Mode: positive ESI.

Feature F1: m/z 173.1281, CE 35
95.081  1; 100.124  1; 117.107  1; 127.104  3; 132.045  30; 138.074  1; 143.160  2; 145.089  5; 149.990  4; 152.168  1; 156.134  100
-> Ion formula probably C8H17N2O2+. This scan alone may not settle the call. Some main peaks are unassigned, so the spectrum may be mixed. RT 11.7 min.

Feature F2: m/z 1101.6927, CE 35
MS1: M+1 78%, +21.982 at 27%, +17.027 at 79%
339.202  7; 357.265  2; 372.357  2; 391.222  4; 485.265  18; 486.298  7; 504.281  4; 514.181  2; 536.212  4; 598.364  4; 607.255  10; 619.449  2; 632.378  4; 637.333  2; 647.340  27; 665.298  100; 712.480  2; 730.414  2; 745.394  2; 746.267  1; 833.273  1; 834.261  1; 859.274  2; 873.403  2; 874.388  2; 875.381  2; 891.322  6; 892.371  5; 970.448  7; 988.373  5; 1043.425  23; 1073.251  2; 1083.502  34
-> Tentatively Aureobasidin A, CCC(C)C1NC(=O)C2CCCN2C(=O)C(Cc2ccccc2)N(C)C(=O)C(Cc2ccccc2)NC(=O)C(C(C)C)N(C)C(=O)C(C(C)CC)OC(=O)C(C(C)(C)O)N(C)C(=O)C(CC(C)C)NC(=O)C(C(C)C)N(C)C1=O or a related isomer (C60H92N8O11, [M+H]+). This scan alone may not settle the call. RT 11.6 min.
Ranked candidates for C60H92N8O11 [M+H]+: Aureobasidin A, CCC(C)C1NC(=O)C2CCCN2C(=O)C(Cc2ccccc2)N(C)C(=O)C(Cc2ccccc2)NC(=O)C(C(C)C)N(C)C(=O)C(C(C)CC)OC(=O)C(C(C)(C)O)N(C)C(=O)C(CC(C)C)NC(=O)C(C(C)C)N(C)C1=O, p=0.52; CCC(C)C1OC(=O)C(C(C)(C)O)N(C)C(=O)C(CC(C)C)NC(=O)C(C(C)C)N(C)C(=O)C(CC(C)C)NC(=O)C2CCCN2C(=O)C(Cc2ccccc2)N(C)C(=O)C(Cc2ccccc2)NC(=O)C(C(C)C)N(C)C1=O, p=0.05; other, p=0.43

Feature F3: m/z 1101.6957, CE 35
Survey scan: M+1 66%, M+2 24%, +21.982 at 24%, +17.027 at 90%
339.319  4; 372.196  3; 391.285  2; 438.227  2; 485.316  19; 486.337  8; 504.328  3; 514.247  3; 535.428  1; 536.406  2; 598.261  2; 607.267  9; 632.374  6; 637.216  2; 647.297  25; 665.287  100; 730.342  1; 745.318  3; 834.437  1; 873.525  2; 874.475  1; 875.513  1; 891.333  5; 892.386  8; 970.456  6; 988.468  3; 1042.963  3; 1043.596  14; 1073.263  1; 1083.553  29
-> Tentatively Aureobasidin A, CCC(C)C1NC(=O)C2CCCN2C(=O)C(Cc2ccccc2)N(C)C(=O)C(Cc2ccccc2)NC(=O)C(C(C)C)N(C)C(=O)C(C(C)CC)OC(=O)C(C(C)(C)O)N(C)C(=O)C(CC(C)C)NC(=O)C(C(C)C)N(C)C1=O or a related isomer (C60H92N8O11, [M+H]+). RT 11.5 min.
Ranked candidates for C60H92N8O11 [M+H]+: Aureobasidin A, CCC(C)C1NC(=O)C2CCCN2C(=O)C(Cc2ccccc2)N(C)C(=O)C(Cc2ccccc2)NC(=O)C(C(C)C)N(C)C(=O)C(C(C)CC)OC(=O)C(C(C)(C)O)N(C)C(=O)C(CC(C)C)NC(=O)C(C(C)C)N(C)C1=O, p=0.56; other, p=0.44

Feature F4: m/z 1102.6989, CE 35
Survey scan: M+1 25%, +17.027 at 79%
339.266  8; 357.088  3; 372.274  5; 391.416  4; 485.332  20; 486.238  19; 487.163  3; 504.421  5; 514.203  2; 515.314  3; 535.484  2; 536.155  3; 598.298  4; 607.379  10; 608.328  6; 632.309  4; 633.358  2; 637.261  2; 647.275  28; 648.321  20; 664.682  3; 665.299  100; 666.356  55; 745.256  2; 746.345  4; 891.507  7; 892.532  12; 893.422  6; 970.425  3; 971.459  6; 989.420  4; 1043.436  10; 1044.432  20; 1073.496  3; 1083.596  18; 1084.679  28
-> Tentatively Aureobasidin A, CCC(C)C1NC(=O)C2CCCN2C(=O)C(Cc2ccccc2)N(C)C(=O)C(Cc2ccccc2)NC(=O)C(C(C)C)N(C)C(=O)C(C(C)CC)OC(=O)C(C(C)(C)O)N(C)C(=O)C(CC(C)C)NC(=O)C(C(C)C)N(C)C1=O or a related isomer (C60H92N8O11, [M+H]+). The selected precursor is its M+1 isotope peak. RT 11.6 min.

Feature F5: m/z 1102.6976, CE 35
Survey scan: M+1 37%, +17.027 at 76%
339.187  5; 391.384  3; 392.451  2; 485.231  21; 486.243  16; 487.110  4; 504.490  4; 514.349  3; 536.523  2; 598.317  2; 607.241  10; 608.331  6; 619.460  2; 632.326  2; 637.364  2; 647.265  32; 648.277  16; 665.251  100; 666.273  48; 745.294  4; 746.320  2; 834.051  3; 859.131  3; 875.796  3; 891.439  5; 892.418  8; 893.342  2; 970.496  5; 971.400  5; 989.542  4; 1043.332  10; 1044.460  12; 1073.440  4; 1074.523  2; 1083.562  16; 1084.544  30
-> Tentatively Aureobasidin A, CCC(C)C1NC(=O)C2CCCN2C(=O)C(Cc2ccccc2)N(C)C(=O)C(Cc2ccccc2)NC(=O)C(C(C)C)N(C)C(=O)C(C(C)CC)OC(=O)C(C(C)(C)O)N(C)C(=O)C(CC(C)C)NC(=O)C(C(C)C)N(C)C1=O or a related isomer (C60H92N8O11, [M+H]+). The selected precursor is its M+1 isotope peak. RT 11.7 min.

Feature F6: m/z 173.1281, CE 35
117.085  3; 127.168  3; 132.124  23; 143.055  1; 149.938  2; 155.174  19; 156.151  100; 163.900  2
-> Ion formula probably C8H17N2O2+. This scan alone may not settle the call. Some main peaks are unassigned, so the spectrum may be mixed. RT 11.6 min.

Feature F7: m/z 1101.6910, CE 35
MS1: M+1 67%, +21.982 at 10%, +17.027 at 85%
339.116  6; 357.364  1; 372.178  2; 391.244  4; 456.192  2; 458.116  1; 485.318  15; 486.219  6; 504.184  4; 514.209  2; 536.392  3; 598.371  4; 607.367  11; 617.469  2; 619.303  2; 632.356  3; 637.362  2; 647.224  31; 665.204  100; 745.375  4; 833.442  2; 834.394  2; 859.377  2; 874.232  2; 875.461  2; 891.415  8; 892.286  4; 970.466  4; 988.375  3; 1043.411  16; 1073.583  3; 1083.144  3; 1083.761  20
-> Tentatively Aureobasidin A, CCC(C)C1NC(=O)C2CCCN2C(=O)C(Cc2ccccc2)N(C)C(=O)C(Cc2ccccc2)NC(=O)C(C(C)C)N(C)C(=O)C(C(C)CC)OC(=O)C(C(C)(C)O)N(C)C(=O)C(CC(C)C)NC(=O)C(C(C)C)N(C)C1=O or a related isomer (C60H92N8O11, [M+H]+). This scan alone may not settle the call. RT 11.7 min.
Ranked candidates for C60H92N8O11 [M+H]+: Aureobasidin A, CCC(C)C1NC(=O)C2CCCN2C(=O)C(Cc2ccccc2)N(C)C(=O)C(Cc2ccccc2)NC(=O)C(C(C)C)N(C)C(=O)C(C(C)CC)OC(=O)C(C(C)(C)O)N(C)C(=O)C(CC(C)C)NC(=O)C(C(C)C)N(C)C1=O, p=0.52; CCC(C)C1OC(=O)C(C(C)(C)O)N(C)C(=O)C(CC(C)C)NC(=O)C(C(C)C)N(C)C(=O)C(CC(C)C)NC(=O)C2CCCN2C(=O)C(Cc2ccccc2)N(C)C(=O)C(Cc2ccccc2)NC(=O)C(C(C)C)N(C)C1=O, p=0.07; CCC(C)C1NC(=O)C2CCCN2C(=O)C(Cc2ccccc2)N(C)C(=O)C(Cc2ccccc2)NC(=O)C(C(C)C)N(C)C(=O)C(C(C)CC)OC(=O)C(C(O)CC)N(C)C(=O)C(CC(C)C)NC(=O)C(C(C)C)N(C)C1=O, p=0.05; CCC(C)C1NC(=O)C2CCCN2C(=O)C(Cc2ccccc2)N(C)C(=O)C(Cc2ccccc2)NC(=O)C(C(C)C)N(C)C(=O)C(C(C)CC)OC(=O)C(C(C)CO)N(C)C(=O)C(CC(C)C)NC(=O)C(C(C)C)N(C)C1=O, p=0.03; other, p=0.33

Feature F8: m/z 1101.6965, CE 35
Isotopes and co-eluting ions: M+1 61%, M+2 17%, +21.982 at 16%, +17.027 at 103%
339.210  8; 357.379  1; 372.253  1; 391.163  5; 485.309  18; 486.311  8; 504.311  3; 514.183  3; 536.274  3; 598.424  2; 607.238  10; 619.510  1; 632.257  3; 637.238  1; 647.366  26; 665.218  100 "C31H33N6O11+"; 730.368  1; 745.181  2; 778.355  1; 833.510  1; 834.360  2; 859.506  2; 874.254  1; 875.461  3; 891.330  6; 892.353  8; 970.441  6; 988.240  2; 1042.853  2; 1043.519  19; 1073.472  3; 1083.523  27
-> Tentatively Aureobasidin A, CCC(C)C1NC(=O)C2CCCN2C(=O)C(Cc2ccccc2)N(C)C(=O)C(Cc2ccccc2)NC(=O)C(C(C)C)N(C)C(=O)C(C(C)CC)OC(=O)C(C(C)(C)O)N(C)C(=O)C(CC(C)C)NC(=O)C(C(C)C)N(C)C1=O or a related isomer (C60H92N8O11, [M+H]+). RT 11.5 min.
Ranked candidates for C60H92N8O11 [M+H]+: Aureobasidin A, CCC(C)C1NC(=O)C2CCCN2C(=O)C(Cc2ccccc2)N(C)C(=O)C(Cc2ccccc2)NC(=O)C(C(C)C)N(C)C(=O)C(C(C)CC)OC(=O)C(C(C)(C)O)N(C)C(=O)C(CC(C)C)NC(=O)C(C(C)C)N(C)C1=O, p=0.56; other, p=0.44

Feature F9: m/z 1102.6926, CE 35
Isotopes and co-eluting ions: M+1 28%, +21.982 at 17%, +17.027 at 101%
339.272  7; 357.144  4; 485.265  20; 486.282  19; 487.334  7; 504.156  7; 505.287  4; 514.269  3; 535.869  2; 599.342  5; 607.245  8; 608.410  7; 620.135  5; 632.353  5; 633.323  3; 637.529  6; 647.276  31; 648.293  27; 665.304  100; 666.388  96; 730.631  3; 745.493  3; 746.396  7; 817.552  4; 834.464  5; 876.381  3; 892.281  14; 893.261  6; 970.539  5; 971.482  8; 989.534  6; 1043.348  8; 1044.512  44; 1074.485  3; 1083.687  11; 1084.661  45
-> Tentatively Aureobasidin A, CCC(C)C1NC(=O)C2CCCN2C(=O)C(Cc2ccccc2)N(C)C(=O)C(Cc2ccccc2)NC(=O)C(C(C)C)N(C)C(=O)C(C(C)CC)OC(=O)C(C(C)(C)O)N(C)C(=O)C(CC(C)C)NC(=O)C(C(C)C)N(C)C1=O or a related isomer (C60H92N8O11, [M+H]+). The selected precursor is its M+1 isotope peak. RT 11.5 min.

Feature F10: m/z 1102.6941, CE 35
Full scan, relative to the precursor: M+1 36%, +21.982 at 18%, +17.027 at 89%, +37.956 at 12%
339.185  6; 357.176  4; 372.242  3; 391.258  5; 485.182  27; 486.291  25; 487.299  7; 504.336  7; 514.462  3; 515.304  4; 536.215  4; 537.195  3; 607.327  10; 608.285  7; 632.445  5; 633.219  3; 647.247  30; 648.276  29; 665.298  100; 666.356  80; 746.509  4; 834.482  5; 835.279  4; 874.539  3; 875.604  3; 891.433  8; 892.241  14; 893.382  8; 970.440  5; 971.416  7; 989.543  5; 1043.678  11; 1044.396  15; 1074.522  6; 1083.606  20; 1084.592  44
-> Tentatively Aureobasidin A, CCC(C)C1NC(=O)C2CCCN2C(=O)C(Cc2ccccc2)N(C)C(=O)C(Cc2ccccc2)NC(=O)C(C(C)C)N(C)C(=O)C(C(C)CC)OC(=O)C(C(C)(C)O)N(C)C(=O)C(CC(C)C)NC(=O)C(C(C)C)N(C)C1=O or a related isomer (C60H92N8O11, [M+H]+). The selected precursor is its M+1 isotope peak. RT 11.6 min.

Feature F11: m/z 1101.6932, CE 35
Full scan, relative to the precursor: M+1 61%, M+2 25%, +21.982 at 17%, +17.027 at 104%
339.305  7 "C25H39+"; 357.195  2; 372.316  3; 391.351  3; 438.111  1; 485.228  15; 486.236  10; 504.135  3; 514.262  4; 536.234  2; 598.387  1; 607.240  7; 619.341  2; 632.460  4; 636.904  1; 647.290  31; 665.224  100 "C31H33N6O11+"; 712.519  2; 745.316  3; 746.363  1; 778.664  2; 833.458  2; 859.292  3; 875.028  2; 891.568  6; 892.521  5 "C47H70N7O10+"; 970.637  6; 988.415  3; 1043.438  21; 1073.437  3; 1083.521  29
-> Tentatively Aureobasidin A, CCC(C)C1NC(=O)C2CCCN2C(=O)C(Cc2ccccc2)N(C)C(=O)C(Cc2ccccc2)NC(=O)C(C(C)C)N(C)C(=O)C(C(C)CC)OC(=O)C(C(C)(C)O)N(C)C(=O)C(CC(C)C)NC(=O)C(C(C)C)N(C)C1=O or a related isomer (C60H92N8O11, [M+H]+). This scan alone may not settle the call. RT 11.7 min.
Ranked candidates for C60H92N8O11 [M+H]+: Aureobasidin A, CCC(C)C1NC(=O)C2CCCN2C(=O)C(Cc2ccccc2)N(C)C(=O)C(Cc2ccccc2)NC(=O)C(C(C)C)N(C)C(=O)C(C(C)CC)OC(=O)C(C(C)(C)O)N(C)C(=O)C(CC(C)C)NC(=O)C(C(C)C)N(C)C1=O, p=0.52; CCC(C)C1OC(=O)C(C(C)(C)O)N(C)C(=O)C(CC(C)C)NC(=O)C(C(C)C)N(C)C(=O)C(CC(C)C)NC(=O)C2CCCN2C(=O)C(Cc2ccccc2)N(C)C(=O)C(Cc2ccccc2)NC(=O)C(C(C)C)N(C)C1=O, p=0.07; CCC(C)C1NC(=O)C2CCCN2C(=O)C(Cc2ccccc2)N(C)C(=O)C(Cc2ccccc2)NC(=O)C(C(C)C)N(C)C(=O)C(C(C)CC)OC(=O)C(C(O)CC)N(C)C(=O)C(CC(C)C)NC(=O)C(C(C)C)N(C)C1=O, p=0.05; CCC(C)C1NC(=O)C2CCCN2C(=O)C(Cc2ccccc2)N(C)C(=O)C(Cc2ccccc2)NC(=O)C(C(C)C)N(C)C(=O)C(C(C)CC)OC(=O)C(C(C)CO)N(C)C(=O)C(CC(C)C)NC(=O)C(C(C)C)N(C)C1=O, p=0.03; other, p=0.33

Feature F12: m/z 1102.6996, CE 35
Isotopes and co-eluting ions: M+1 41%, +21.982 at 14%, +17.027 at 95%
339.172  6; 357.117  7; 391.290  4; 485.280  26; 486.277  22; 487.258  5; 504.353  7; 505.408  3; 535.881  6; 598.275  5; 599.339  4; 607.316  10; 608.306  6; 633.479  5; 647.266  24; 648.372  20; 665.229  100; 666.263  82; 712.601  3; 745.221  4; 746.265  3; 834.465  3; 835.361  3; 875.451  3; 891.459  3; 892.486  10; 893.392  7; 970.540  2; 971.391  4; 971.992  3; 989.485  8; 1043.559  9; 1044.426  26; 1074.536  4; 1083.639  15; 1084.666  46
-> Tentatively Aureobasidin A, CCC(C)C1NC(=O)C2CCCN2C(=O)C(Cc2ccccc2)N(C)C(=O)C(Cc2ccccc2)NC(=O)C(C(C)C)N(C)C(=O)C(C(C)CC)OC(=O)C(C(C)(C)O)N(C)C(=O)C(CC(C)C)NC(=O)C(C(C)C)N(C)C1=O or a related isomer (C60H92N8O11, [M+H]+). The selected precursor is its M+1 isotope peak. RT 11.5 min.

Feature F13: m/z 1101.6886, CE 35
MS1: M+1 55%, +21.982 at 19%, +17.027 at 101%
339.283  5; 357.309  1; 391.204  3; 456.093  1; 485.288  16; 486.254  9; 504.282  3; 514.293  2; 535.199  1; 536.323  1; 579.358  1; 598.522  3; 607.302  10; 619.408  2; 632.307  2; 637.188  2; 647.354  24; 665.198  100 "C29H29N8O11+"; 745.336  3; 833.498  1; 834.472  1; 859.545  2; 873.433  2; 874.443  1; 891.558  7; 892.578  5; 970.455  7; 988.492  5; 1043.416  18; 1073.451  2; 1083.532  28
-> Tentatively Aureobasidin A, CCC(C)C1NC(=O)C2CCCN2C(=O)C(Cc2ccccc2)N(C)C(=O)C(Cc2ccccc2)NC(=O)C(C(C)C)N(C)C(=O)C(C(C)CC)OC(=O)C(C(C)(C)O)N(C)C(=O)C(CC(C)C)NC(=O)C(C(C)C)N(C)C1=O or a related isomer (C60H92N8O11, [M+H]+). This scan alone may not settle the call. RT 11.7 min.
Ranked candidates for C60H92N8O11 [M+H]+: Aureobasidin A, CCC(C)C1NC(=O)C2CCCN2C(=O)C(Cc2ccccc2)N(C)C(=O)C(Cc2ccccc2)NC(=O)C(C(C)C)N(C)C(=O)C(C(C)CC)OC(=O)C(C(C)(C)O)N(C)C(=O)C(CC(C)C)NC(=O)C(C(C)C)N(C)C1=O, p=0.52; CCC(C)C1OC(=O)C(C(C)(C)O)N(C)C(=O)C(CC(C)C)NC(=O)C(C(C)C)N(C)C(=O)C(CC(C)C)NC(=O)C2CCCN2C(=O)C(Cc2ccccc2)N(C)C(=O)C(Cc2ccccc2)NC(=O)C(C(C)C)N(C)C1=O, p=0.05; other, p=0.43

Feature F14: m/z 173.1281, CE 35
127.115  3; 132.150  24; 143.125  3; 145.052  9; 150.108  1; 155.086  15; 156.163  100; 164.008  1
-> Ion formula probably C8H17N2O2+. This scan alone may not settle the call. Some main peaks are unassigned, so the spectrum may be mixed. RT 11.7 min.

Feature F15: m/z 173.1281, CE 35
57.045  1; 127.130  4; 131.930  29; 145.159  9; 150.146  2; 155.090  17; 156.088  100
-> Ion formula probably C8H17N2O2+. This scan alone may not settle the call. Some main peaks are unassigned, so the spectrum may be mixed. RT 11.6 min.

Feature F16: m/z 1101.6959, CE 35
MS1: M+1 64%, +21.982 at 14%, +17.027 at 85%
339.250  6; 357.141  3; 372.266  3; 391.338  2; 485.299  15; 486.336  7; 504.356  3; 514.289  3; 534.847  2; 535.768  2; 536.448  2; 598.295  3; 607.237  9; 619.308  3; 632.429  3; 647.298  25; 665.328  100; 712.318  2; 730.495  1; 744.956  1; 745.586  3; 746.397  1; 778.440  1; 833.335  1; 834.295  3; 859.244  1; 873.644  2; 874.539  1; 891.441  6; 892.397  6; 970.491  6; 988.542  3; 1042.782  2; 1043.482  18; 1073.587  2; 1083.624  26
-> Tentatively Aureobasidin A, CCC(C)C1NC(=O)C2CCCN2C(=O)C(Cc2ccccc2)N(C)C(=O)C(Cc2ccccc2)NC(=O)C(C(C)C)N(C)C(=O)C(C(C)CC)OC(=O)C(C(C)(C)O)N(C)C(=O)C(CC(C)C)NC(=O)C(C(C)C)N(C)C1=O or a related isomer (C60H92N8O11, [M+H]+). This scan alone may not settle the call. RT 11.6 min.
Ranked candidates for C60H92N8O11 [M+H]+: Aureobasidin A, CCC(C)C1NC(=O)C2CCCN2C(=O)C(Cc2ccccc2)N(C)C(=O)C(Cc2ccccc2)NC(=O)C(C(C)C)N(C)C(=O)C(C(C)CC)OC(=O)C(C(C)(C)O)N(C)C(=O)C(CC(C)C)NC(=O)C(C(C)C)N(C)C1=O, p=0.52; CCC(C)C1OC(=O)C(C(C)(C)O)N(C)C(=O)C(CC(C)C)NC(=O)C(C(C)C)N(C)C(=O)C(CC(C)C)NC(=O)C2CCCN2C(=O)C(Cc2ccccc2)N(C)C(=O)C(Cc2ccccc2)NC(=O)C(C(C)C)N(C)C1=O, p=0.08; CCC(C)C1NC(=O)C2CCCN2C(=O)C(Cc2ccccc2)N(C)C(=O)C(Cc2ccccc2)NC(=O)C(C(C)C)N(C)C(=O)C(C(C)CC)OC(=O)C(C(O)CC)N(C)C(=O)C(CC(C)C)NC(=O)C(C(C)C)N(C)C1=O, p=0.04; CCC(C)C1NC(=O)C2CCCN2C(=O)C(Cc2ccccc2)N(C)C(=O)C(Cc2ccccc2)NC(=O)C(C(C)C)N(C)C(=O)C(C(C)CC)OC(=O)C(C(C)CO)N(C)C(=O)C(CC(C)C)NC(=O)C(C(C)C)N(C)C1=O, p=0.04; CCC(C)C1N=C(O)C2CCCN2C(=O)C(C(O)c2ccccc2)N(C)C(=O)C(Cc2ccccc2)N=C(O)C(C(C)C)N(C)C(=O)C(C(C)CC)OC(=O)C(C(C)C)N(C)C(=O)C(CC(C)C)N=C(O)C(C(C)C)N(C)C1=O, p=0.04; other, p=0.28

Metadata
Source given for the study: Brassica oleracea var. capitata
Mass spectrometer: LTQ-FT (Thermo Fisher Scientific)
Sample metadata: tissue: leaf; cultivar: Kanpachi; organism: Brassica oleracea var. capitata
Project: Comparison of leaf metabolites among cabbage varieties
